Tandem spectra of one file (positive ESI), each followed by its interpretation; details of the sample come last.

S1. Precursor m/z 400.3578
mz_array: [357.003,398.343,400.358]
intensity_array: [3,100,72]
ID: Composition C27H46NO+; not identified further. This scan alone may not settle the call. Eluted at 4.5 min.

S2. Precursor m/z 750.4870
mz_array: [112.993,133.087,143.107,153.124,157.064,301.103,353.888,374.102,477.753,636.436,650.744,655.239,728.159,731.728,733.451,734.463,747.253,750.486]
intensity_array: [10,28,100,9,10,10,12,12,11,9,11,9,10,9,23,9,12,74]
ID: Ion formula probably C34H72NO16+. This scan alone may not settle the call. Eluted at 4.6 min.

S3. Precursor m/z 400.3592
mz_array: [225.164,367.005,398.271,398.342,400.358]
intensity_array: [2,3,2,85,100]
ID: Composition C27H46NO+; not identified further. This scan alone may not settle the call. Eluted at 4.6 min.

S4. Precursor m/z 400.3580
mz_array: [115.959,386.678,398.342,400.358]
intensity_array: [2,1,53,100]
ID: Composition C27H46NO+; not identified further. This scan alone may not settle the call. Eluted at 4.6 min.

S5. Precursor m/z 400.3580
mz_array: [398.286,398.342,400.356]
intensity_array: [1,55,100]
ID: Composition C27H46NO+; not identified further. This scan alone may not settle the call. Eluted at 4.6 min.

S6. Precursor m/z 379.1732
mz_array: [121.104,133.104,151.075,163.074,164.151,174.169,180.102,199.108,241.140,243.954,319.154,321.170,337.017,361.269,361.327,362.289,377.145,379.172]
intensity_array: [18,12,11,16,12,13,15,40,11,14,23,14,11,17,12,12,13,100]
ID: Ion formula probably C20H27O7+. This scan alone may not settle the call. Eluted at 4.6 min.

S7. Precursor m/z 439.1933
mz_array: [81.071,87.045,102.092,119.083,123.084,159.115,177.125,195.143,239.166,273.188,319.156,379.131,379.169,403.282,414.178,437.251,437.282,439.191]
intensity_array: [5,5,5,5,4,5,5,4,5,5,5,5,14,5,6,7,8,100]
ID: Ion formula probably C20H32NaO9+. This scan alone may not settle the call. Eluted at 4.7 min.

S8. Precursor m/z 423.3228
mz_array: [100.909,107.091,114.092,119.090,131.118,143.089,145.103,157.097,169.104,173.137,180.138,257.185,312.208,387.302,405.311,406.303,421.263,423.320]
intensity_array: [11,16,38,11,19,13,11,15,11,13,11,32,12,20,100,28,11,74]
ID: Ion formula probably C24H43N2O4+. Confidence 0.58. Eluted at 4.7 min.
Annotated peaks: 114.092 = C6H12NO+ | 131.118 = C6H15N2O+ | 157.097 = C7H13N2O2+ | 180.138 = C11H18NO+ | 257.185 = C13H25N2O3+ | 312.208 = C21H28O2+• | 387.302 = C24H39N2O2+ (loss of 2 H2O) | 405.311 = C24H41N2O3+ (loss of H2O) | 423.320 = precursor

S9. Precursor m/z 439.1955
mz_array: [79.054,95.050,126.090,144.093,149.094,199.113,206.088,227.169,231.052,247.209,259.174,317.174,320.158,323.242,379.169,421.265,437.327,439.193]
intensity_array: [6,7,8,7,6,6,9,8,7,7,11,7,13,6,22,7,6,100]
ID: Ion formula probably C20H32NaO9+. This scan alone may not settle the call. Eluted at 4.7 min.

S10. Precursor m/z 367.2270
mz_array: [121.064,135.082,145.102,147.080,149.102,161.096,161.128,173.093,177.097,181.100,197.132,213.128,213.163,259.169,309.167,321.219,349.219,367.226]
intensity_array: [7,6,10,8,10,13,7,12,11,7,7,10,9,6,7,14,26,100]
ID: Ion formula probably C24H31O3+. Eluted at 4.7 min.

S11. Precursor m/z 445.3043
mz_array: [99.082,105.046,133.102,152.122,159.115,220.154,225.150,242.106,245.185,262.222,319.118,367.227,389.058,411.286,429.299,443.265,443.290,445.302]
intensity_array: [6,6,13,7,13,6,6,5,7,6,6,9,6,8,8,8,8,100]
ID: Ion formula probably C24H42N2NaO4+. Another ion of the same compound would help confirm this. Eluted at 4.7 min.

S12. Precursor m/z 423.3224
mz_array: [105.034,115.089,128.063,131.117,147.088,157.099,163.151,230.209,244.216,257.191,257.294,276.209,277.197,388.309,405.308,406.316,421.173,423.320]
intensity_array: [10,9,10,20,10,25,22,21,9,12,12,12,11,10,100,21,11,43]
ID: Ion formula probably C24H43N2O4+. This scan alone may not settle the call. Eluted at 4.7 min.

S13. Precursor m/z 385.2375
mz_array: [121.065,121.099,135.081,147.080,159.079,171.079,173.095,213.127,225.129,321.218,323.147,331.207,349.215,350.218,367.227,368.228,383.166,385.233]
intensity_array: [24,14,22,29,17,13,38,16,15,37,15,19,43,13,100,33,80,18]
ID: Ion formula probably C24H33O4+. This scan alone may not settle the call. Eluted at 4.7 min.

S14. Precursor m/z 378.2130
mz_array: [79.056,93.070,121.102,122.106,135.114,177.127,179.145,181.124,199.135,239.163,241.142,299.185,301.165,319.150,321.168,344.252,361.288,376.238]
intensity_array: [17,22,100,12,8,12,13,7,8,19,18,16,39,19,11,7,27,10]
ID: Composition C17H32NO8+; not identified further. This scan alone may not settle the call. Confidence 0.94. Eluted at 4.7 min.
Annotated peaks: 93.070 = C7H9+ | 121.102 = C9H13+ | 177.127 = C12H17O+ | 239.163 = C14H23O3+ | 241.142 = C13H21O4+ | 299.185 = C16H27O5+ (loss of CH5NO3) | 301.165 = C15H25O6+ (loss of C2H7NO2)

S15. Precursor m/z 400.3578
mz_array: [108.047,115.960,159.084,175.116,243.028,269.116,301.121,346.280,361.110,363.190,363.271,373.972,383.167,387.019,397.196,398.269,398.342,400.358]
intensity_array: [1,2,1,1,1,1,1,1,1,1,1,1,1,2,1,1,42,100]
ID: Composition C27H46NO+; not identified further. This scan alone may not settle the call. Eluted at 4.7 min.

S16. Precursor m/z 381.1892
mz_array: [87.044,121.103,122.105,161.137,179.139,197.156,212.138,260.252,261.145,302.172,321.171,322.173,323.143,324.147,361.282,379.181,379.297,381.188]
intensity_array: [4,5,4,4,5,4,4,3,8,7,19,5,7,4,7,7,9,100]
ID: Ion formula probably C18H30NaO7+. This scan alone may not settle the call. Eluted at 4.8 min.

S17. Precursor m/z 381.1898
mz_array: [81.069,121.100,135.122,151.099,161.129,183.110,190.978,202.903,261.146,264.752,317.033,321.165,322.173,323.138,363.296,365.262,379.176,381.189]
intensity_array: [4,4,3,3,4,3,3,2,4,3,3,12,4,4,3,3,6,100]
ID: Ion formula probably C18H30NaO7+. This scan alone may not settle the call. Eluted at 4.8 min.

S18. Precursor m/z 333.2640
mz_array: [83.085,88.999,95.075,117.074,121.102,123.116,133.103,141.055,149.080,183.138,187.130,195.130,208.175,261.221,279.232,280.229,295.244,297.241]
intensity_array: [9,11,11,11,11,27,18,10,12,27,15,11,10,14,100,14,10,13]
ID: Likely formula C18H36O5 ([M+H]+, ion C18H37O5+). Class: Fatty Acyls. Confidence 0.72. Eluted at 4.8 min.
Chance of each structure for C18H36O5 [M+H]+: 15% Isophloionolic acid, O=C(O)CCCCCCCC(O)C(O)CCCCCCCCO | 6% 9,10,13-trihydroxystearic acid, CCCCCC(O)CCC(O)C(O)CCCCCCCC(=O)O | 6% 9,10,12-trihydroxyoctadecanoic acid, CCCCCCC(O)CC(O)C(O)CCCCCCCC(=O)O | 3% 9,10,14-trihydroxyoctadecanoic acid, CCCCC(O)CCCC(O)C(O)CCCCCCCC(=O)O | 70% something else
Annotated peaks: 83.085 = C6H11+ | 121.102 = C9H13+ | 123.116 = C9H15+ | 141.055 = C7H9O3+ | 149.080 = C6H13O4+ | 183.138 = C11H19O2+ | 261.221 = C18H29O+ (loss of H8O4) | 279.232 = C18H31O2+ (loss of 3 H2O) | 297.241 = C18H33O3+ (loss of 2 H2O)

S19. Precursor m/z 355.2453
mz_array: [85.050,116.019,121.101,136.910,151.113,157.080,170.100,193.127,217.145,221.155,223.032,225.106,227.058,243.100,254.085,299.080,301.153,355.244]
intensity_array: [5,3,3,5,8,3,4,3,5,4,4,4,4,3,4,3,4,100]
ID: Composition C18H36NaO5+; not identified further. Another ion of the same compound would help confirm this. Eluted at 4.9 min.

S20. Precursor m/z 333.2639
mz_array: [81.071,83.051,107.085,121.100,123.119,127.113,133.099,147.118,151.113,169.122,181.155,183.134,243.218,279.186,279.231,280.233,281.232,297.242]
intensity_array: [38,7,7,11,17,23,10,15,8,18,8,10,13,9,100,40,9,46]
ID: Likely formula C18H36O5 ([M+H]+, ion C18H37O5+). Class: Fatty Acyls. Confidence 0.84. Eluted at 4.9 min.
Annotated peaks: 107.085 = C8H11+ | 121.100 = C9H13+ | 169.122 = C10H17O2+ | 279.231 = C18H31O2+ (loss of 3 H2O) | 297.242 = C18H33O3+ (loss of 2 H2O)

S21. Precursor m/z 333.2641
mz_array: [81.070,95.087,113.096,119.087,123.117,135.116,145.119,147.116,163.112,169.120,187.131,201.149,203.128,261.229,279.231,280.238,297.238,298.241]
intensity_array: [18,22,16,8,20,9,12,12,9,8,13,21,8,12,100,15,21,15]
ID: Ion formula probably C18H37O5+. Class: Fatty Acyls. Confidence 0.57. Eluted at 4.9 min.
Annotated peaks: 81.070 = C6H9+ | 113.096 = C7H13O+ | 123.117 = C9H15+ | 135.116 = C10H15+ | 147.116 = C11H15+ | 163.112 = C11H15O+ | 201.149 = C11H21O3+ | 203.128 = C10H19O4+ | 279.231 = C18H31O2+ (loss of 3 H2O)

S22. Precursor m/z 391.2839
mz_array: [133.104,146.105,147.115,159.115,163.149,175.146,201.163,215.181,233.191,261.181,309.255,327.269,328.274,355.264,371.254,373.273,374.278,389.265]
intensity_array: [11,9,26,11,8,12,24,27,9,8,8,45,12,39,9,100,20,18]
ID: Composition C24H39O4+; not identified further. Class: Steroids and steroid derivatives. This scan alone may not settle the call. Confidence 0.97. Eluted at 4.9 min.
Annotated peaks: 201.163 = C15H21+ | 309.255 = C23H33+ (loss of CH6O4) | 327.269 = C23H35O+ (loss of CH2O2 + H2O) | 355.264 = C24H35O2+ (loss of 2 H2O) | 373.273 = C24H37O3+ (loss of H2O)

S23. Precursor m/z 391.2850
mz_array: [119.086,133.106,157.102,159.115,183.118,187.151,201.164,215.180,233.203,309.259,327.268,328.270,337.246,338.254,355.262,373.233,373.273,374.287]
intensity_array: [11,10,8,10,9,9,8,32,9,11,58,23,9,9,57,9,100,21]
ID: Tentatively 12-Ketolithocholic acid, CC(CCC(=O)O)C1CCC2C3CCC4CC(O)CCC4(C)C3CC(=O)C12C or a related isomer (C24H38O4, [M+H]+). Class: Steroids and steroid derivatives. Confidence 0.51. Eluted at 4.9 min.
Chance of each structure for C24H38O4 [M+H]+: 23% 12-Ketolithocholic acid, CC(CCC(=O)O)C1CCC2C3CCC4CC(O)CCC4(C)C3CC(=O)C12C | 8% 3beta-Hydroxy-11-oxo-5beta-cholan-24-oic Acid, CC(CCC(=O)O)C1CCC2C3CCC4CC(O)CCC4(C)C3C(=O)CC12C | 5% 3a,7k-chenodeoxy-cholic-acid, CC(CCC(=O)O)C1CCC2C3C(=O)CC4CC(O)CCC4(C)C3CCC12C | 64% something else
Annotated peaks: 119.086 = C9H11+ | 157.102 = C12H13+ | 201.164 = C15H21+ | 215.180 = C16H23+ | 327.268 = C23H35O+ (loss of CH2O2 + H2O) | 355.262 = C24H35O2+ (loss of 2 H2O) | 373.273 = C24H37O3+ (loss of H2O)

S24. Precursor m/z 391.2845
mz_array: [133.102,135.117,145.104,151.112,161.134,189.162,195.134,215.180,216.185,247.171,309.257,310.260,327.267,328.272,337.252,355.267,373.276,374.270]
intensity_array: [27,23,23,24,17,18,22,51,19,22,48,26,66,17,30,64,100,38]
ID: Composition C24H39O4+; not identified further. Eluted at 4.9 min.

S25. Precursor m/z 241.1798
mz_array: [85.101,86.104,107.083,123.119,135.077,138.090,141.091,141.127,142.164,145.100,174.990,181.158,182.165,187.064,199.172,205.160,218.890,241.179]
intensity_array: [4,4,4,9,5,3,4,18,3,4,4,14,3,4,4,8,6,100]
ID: Composition C14H25O3+; not identified further. Eluted at 4.9 min.

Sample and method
Sample origin: Homo sapiens
MS platform: maXis impact HD
Material: stool (fecal swab)
Method: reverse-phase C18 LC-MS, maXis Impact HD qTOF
Extract: 90% ethanol-water
Project: American Gut Phase 1 - Metabolomics
